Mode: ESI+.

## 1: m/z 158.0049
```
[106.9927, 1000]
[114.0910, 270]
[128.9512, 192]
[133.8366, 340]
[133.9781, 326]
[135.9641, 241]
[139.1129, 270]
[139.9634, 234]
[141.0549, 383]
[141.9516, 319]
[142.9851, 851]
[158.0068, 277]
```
Ion formula probably C2H9NO3PS+. Some main peaks are unassigned, so the spectrum may be mixed. RT = 95 s

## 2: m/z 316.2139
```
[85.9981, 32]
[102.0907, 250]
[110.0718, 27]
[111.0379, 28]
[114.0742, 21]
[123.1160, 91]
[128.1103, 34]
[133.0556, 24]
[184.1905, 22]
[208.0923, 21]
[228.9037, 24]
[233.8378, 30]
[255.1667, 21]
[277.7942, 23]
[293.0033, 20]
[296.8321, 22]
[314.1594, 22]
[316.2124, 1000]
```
Ion formula probably C16H30NO5+. This scan alone may not settle the call. RT = 140 s.
Assigned peaks: m/z 316.2124 precursor | m/z 123.1160 C9H15+ | m/z 102.0907 C5H12NO+
Chance of each structure for C16H29NO5 [M+H]+: COC(=O)CCC(=O)OCCN1C(C)(C)CC(O)CC1(C)C: 21% | C=C(CC(=O)OC)OOCCN1C(C)(C)CC(O)CC1(C)C: 4% | something else: 75%

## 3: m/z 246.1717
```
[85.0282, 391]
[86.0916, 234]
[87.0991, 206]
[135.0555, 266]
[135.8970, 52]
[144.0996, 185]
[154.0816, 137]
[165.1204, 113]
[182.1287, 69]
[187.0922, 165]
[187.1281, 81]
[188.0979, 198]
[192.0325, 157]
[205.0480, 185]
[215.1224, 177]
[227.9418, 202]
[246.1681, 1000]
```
Ion formula probably C12H24NO4+. Some main peaks are unassigned, so the spectrum may be mixed. RT = 128 s

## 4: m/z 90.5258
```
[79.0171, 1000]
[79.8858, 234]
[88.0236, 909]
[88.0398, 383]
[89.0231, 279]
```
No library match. No confident formula. RT = 92 s

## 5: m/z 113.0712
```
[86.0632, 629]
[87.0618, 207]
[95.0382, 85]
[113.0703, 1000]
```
Ion formula probably C5H9N2O+. This scan alone may not settle the call. RT = 60 s

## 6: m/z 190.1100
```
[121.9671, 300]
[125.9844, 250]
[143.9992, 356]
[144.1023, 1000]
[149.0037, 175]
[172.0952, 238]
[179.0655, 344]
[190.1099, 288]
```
Ion formula probably C8H16NO4+. This scan alone may not settle the call. RT = 132 s

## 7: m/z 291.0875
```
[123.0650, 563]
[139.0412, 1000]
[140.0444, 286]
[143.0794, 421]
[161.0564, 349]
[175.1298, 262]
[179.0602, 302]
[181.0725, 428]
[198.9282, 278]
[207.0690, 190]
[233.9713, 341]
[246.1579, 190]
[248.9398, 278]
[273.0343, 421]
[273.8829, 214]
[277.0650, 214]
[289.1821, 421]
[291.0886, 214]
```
Ion formula probably C15H15O6+. This scan alone may not settle the call. Some main peaks are unassigned, so the spectrum may be mixed. RT = 131 s

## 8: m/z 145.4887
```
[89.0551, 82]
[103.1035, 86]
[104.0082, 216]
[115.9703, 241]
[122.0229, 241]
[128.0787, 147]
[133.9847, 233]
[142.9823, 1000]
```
Reads as inorganic or metal-containing ion. RT = 95 s

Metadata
Organism: Homo sapiens
Acquired on: maXis
Sample metadata: extract: ethanol-water (1:1); clinical group: healthy; material: hand skin swab; method: C18 reverse phase, ESI positive, maXis
Dataset: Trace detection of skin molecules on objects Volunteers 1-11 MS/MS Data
Keywords: proteomics
